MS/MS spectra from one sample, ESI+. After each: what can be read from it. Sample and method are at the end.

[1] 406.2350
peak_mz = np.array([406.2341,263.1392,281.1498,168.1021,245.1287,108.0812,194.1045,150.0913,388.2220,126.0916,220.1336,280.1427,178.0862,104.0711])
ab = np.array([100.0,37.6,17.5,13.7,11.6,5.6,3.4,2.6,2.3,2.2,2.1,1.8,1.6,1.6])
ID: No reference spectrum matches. Ranked ion formulas (unconfirmed): C21H32N3O5+ (score 0.35, explains 86%). Low-mass fragments fit 126.0916 C7H12NO+, 108.0812 C7H10N+. Retention 270 s.

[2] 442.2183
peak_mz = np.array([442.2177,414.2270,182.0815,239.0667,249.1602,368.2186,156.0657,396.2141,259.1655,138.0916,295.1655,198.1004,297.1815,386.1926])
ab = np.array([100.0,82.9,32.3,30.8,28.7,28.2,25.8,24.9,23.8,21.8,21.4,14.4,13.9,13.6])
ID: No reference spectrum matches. No confident formula. Mass differences fit CH2O2 to 396.2141, C2H2O3 to 368.2186. Low-mass fragments fit 156.0657 C7H10NO3+, 138.0916 C8H12NO+. Retention 271 s.

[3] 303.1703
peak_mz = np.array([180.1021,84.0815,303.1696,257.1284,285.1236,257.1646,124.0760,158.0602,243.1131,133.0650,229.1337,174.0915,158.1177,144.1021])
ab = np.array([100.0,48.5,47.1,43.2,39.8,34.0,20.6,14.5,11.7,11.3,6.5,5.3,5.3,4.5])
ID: C17H23N2O3+; most likely C17H22N2O3 as [M+H]+. No structure assigned. A better scan would help confirm this. Retention 271 s.
Assigned peaks: 84.0815: C5H10N+; 124.0760: C7H10NO+; 133.0650: C9H9O+; 144.1021: C7H14NO2+; 158.0602: C10H8NO+; 158.1177: C8H16NO2+; 174.0915: C11H12NO+; 180.1021: C10H14NO2+; 229.1337: C14H17N2O+ (C3H6O2 lost); 243.1131: C14H15N2O2+ (C3H8O lost); 257.1284: C15H17N2O2+ (C2H6O lost); 257.1646: C16H21N2O+ (CH2O2 lost); 303.1696: precursor

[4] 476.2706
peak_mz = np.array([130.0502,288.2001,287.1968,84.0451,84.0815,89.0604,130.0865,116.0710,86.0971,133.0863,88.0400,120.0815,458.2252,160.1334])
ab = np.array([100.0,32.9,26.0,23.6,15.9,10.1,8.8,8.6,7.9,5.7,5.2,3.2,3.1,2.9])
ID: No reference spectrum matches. No confident formula. Low-mass fragments fit 133.0863 C6H13O3+, 130.0865 C6H12NO2+, 130.0502 C5H8NO3+, 116.0710 C5H10NO2+, 89.0604 C4H9O2+, 88.0400 C3H6NO2+, 86.0971 C5H12N+, 84.0815 C5H10N+, 84.0451 C4H6NO+. Retention 272 s.

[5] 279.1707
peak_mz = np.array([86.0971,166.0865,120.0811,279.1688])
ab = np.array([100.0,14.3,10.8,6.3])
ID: Likely H-Leu-Phe-OH, CC(C)CC(N)C(=O)NC(Cc1ccccc1)C(=O)O or a close isomer (C15H22N2O3, [M+H]+). Retention 273 s.
Ranked candidates for C15H22N2O3 [M+H]+: H-Leu-Phe-OH, CC(C)CC(N)C(=O)NC(Cc1ccccc1)C(=O)O: 0.26; H-Ile-Phe, CCC(C)C(N)C(=O)NC(Cc1ccccc1)C(=O)O: 0.06; none of these: 0.68
Assigned peaks: 86.0971: C5H12N+; 120.0811: C8H10N+; 166.0865: C9H12NO2+; 279.1688: precursor

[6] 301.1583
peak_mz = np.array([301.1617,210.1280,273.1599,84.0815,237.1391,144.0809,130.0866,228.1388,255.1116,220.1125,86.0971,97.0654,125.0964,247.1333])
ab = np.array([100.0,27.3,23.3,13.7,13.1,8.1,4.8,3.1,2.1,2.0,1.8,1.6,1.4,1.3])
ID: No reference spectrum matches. No confident formula. Low-mass fragments fit 130.0866 C6H12NO2+, 97.0654 C6H9O+, 86.0971 C5H12N+, 84.0815 C5H10N+. Retention 274 s.

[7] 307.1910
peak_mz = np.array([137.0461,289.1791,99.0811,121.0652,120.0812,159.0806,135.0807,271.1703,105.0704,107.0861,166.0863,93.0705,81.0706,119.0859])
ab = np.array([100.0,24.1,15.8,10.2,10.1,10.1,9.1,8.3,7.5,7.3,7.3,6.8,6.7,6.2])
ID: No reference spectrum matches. No confident formula. Low-mass fragments fit 135.0807 C9H11O+, 121.0652 C8H9O+, 120.0812 C8H10N+, 119.0859 C9H11+, 107.0861 C8H11+, 105.0704 C8H9+, 99.0811 C6H11O+, 93.0705 C7H9+, 81.0706 C6H9+. Retention 274 s.

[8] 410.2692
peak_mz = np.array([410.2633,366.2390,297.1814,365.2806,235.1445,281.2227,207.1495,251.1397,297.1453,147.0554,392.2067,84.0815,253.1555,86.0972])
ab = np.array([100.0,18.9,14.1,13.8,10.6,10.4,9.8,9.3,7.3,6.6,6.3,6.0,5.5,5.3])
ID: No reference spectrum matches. No confident formula. Low-mass fragments fit 86.0972 C5H12N+, 84.0815 C5H10N+. Retention 276 s.

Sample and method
Source: Mus musculus
MS platform: Q Exactive
Study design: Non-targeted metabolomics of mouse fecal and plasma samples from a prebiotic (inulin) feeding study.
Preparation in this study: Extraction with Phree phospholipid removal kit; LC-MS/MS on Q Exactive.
Treatment: inulin prebiotic
Material: feces
Extract: Phree phospholipid removal kit
Dataset: Plasma and Fecal Samples
